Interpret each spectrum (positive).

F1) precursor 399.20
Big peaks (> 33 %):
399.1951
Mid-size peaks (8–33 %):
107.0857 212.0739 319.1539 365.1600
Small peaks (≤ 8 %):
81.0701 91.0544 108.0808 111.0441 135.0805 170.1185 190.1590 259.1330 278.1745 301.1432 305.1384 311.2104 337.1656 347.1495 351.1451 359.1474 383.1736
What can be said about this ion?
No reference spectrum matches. No formula scored well. Low-mass fragments fit 170.1185 C9H16NO2+, 108.0808 C7H10N+, 107.0857 C8H11+, 91.0544 C7H7+, 81.0701 C6H9+. Commonly read as 91.0544 (benzyl or tropylium), though other structures fit. It comes off at 6.3 min.

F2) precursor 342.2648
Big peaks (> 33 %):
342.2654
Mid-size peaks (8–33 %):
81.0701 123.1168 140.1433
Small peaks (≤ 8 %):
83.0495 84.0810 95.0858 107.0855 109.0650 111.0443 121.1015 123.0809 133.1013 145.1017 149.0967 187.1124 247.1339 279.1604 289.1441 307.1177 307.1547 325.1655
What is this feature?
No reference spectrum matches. No formula scored well. Low-mass fragments fit 140.1433 C9H18N+, 133.1013 C10H13+, 123.1168 C9H15+, 121.1015 C9H13+, 107.0855 C8H11+, 95.0858 C7H11+, 84.0810 C5H10N+, 81.0701 C6H9+. Commonly read as 84.0810 (lysine or pipecolate immonium), though other structures fit. It comes off at 6.3 min.

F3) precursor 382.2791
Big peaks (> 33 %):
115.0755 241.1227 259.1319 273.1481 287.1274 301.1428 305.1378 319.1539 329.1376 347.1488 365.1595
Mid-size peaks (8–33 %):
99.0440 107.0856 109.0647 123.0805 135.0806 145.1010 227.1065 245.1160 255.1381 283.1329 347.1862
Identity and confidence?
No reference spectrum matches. No formula scored well. Low-mass fragments fit 145.1010 C11H13+, 107.0856 C8H11+. It comes off at 6.3 min.

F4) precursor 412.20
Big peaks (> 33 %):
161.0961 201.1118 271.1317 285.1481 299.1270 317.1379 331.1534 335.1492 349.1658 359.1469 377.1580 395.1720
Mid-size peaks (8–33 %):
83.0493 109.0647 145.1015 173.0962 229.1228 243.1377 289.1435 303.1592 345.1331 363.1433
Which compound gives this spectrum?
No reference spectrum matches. No formula scored well. Low-mass fragments fit 145.1015 C11H13+. It comes off at 6.3 min.

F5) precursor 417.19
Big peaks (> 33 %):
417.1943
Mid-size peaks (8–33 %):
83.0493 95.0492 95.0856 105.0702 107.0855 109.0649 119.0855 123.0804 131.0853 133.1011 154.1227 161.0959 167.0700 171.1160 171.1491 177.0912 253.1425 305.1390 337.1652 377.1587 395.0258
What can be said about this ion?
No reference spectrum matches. No formula scored well. Low-mass fragments fit 133.1011 C10H13+, 131.0853 C10H11+, 119.0855 C9H11+, 107.0855 C8H11+, 105.0702 C8H9+, 95.0856 C7H11+. It comes off at 6.3 min.

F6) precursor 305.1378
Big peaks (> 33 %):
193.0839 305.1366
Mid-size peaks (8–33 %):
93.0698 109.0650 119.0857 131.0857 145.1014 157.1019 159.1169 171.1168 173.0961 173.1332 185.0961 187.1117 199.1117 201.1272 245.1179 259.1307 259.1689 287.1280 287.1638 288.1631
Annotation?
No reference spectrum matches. No formula scored well. Low-mass fragments fit 173.1332 C13H17+, 171.1168 C13H15+, 159.1169 C12H15+, 157.1019 C12H13+, 145.1014 C11H13+, 131.0857 C10H11+, 119.0857 C9H11+, 93.0698 C7H9+. It comes off at 6.4 min.

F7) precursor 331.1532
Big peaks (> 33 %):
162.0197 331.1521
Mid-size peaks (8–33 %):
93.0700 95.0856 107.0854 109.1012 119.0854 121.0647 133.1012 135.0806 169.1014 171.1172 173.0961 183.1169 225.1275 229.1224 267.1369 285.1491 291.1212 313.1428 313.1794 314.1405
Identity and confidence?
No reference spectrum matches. No formula scored well. Low-mass fragments fit 171.1172 C13H15+, 169.1014 C13H13+, 133.1012 C10H13+, 119.0854 C9H11+, 109.1012 C8H13+, 107.0854 C8H11+, 95.0856 C7H11+, 93.0700 C7H9+. It comes off at 6.4 min.

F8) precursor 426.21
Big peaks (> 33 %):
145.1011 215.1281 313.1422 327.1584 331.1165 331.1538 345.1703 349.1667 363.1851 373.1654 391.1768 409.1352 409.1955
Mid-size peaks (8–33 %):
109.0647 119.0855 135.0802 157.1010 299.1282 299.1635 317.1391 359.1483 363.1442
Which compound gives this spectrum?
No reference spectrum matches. No formula scored well. Low-mass fragments fit 157.1010 C12H13+, 145.1011 C11H13+, 119.0855 C9H11+. It comes off at 6.4 min.

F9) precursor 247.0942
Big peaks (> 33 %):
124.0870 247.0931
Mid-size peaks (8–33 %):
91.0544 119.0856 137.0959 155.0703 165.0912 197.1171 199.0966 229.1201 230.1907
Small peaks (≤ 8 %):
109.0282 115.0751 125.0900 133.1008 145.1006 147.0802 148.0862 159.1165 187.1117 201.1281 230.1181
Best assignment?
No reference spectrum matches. No formula scored well. Low-mass fragments fit 159.1165 C12H15+, 119.0856 C9H11+, 91.0544 C7H7+. It comes off at 6.4 min.

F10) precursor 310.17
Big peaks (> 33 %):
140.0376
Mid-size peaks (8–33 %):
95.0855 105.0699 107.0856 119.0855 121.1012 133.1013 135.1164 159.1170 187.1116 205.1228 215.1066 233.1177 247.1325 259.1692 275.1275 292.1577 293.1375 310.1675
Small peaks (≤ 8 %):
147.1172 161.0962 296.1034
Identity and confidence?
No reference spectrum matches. No formula scored well. Low-mass fragments fit 159.1170 C12H15+, 147.1172 C11H15+, 133.1013 C10H13+, 121.1012 C9H13+, 119.0855 C9H11+, 107.0856 C8H11+, 105.0699 C8H9+, 95.0855 C7H11+. It comes off at 6.4 min.

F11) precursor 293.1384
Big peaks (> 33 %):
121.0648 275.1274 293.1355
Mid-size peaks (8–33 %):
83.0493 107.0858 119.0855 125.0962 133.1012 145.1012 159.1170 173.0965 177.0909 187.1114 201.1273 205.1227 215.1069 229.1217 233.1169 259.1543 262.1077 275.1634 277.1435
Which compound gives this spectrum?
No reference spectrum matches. No formula scored well. Low-mass fragments fit 159.1170 C12H15+, 145.1012 C11H13+, 133.1012 C10H13+, 119.0855 C9H11+, 107.0858 C8H11+. It comes off at 6.4 min.

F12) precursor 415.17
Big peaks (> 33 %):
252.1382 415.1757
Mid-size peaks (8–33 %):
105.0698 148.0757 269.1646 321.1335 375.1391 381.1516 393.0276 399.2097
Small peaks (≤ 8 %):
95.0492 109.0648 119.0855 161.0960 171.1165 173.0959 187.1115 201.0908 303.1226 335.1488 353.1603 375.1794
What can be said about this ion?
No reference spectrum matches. No formula scored well. Low-mass fragments fit 119.0855 C9H11+, 105.0698 C8H9+. It comes off at 6.4 min.

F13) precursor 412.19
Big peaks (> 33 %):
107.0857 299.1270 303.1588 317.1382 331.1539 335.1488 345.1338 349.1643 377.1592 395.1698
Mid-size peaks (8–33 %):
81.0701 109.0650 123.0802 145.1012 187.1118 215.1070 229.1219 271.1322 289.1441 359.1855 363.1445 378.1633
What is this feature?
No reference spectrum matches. No formula scored well. Low-mass fragments fit 145.1012 C11H13+, 107.0857 C8H11+, 81.0701 C6H9+. It comes off at 6.4 min.

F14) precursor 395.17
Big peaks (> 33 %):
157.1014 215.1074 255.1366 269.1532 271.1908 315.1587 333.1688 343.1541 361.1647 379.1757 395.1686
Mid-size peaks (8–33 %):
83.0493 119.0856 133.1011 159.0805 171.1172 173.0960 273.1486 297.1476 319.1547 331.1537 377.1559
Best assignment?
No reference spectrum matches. No formula scored well. Low-mass fragments fit 171.1172 C13H15+, 157.1014 C12H13+, 133.1011 C10H13+, 119.0856 C9H11+. It comes off at 6.5 min.

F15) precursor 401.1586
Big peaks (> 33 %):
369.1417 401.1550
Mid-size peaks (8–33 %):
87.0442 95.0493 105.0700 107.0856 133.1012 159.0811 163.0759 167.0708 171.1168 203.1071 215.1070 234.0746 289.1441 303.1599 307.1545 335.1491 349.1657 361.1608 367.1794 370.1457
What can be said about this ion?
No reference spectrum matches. No formula scored well. Low-mass fragments fit 171.1168 C13H15+, 133.1012 C10H13+, 107.0856 C8H11+, 105.0700 C8H9+, 87.0442 C4H7O2+. It comes off at 6.5 min.

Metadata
Source given for the study: environmental samples
MS platform: Q Exactive
Preparation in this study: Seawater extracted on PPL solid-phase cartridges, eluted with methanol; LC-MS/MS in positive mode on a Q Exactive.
Extract: PPL solid-phase extraction
Method: positive mode
Material: seawater dissolved organic matter
Study: Marine DOM Hawaii K-Bay Survey
Accession: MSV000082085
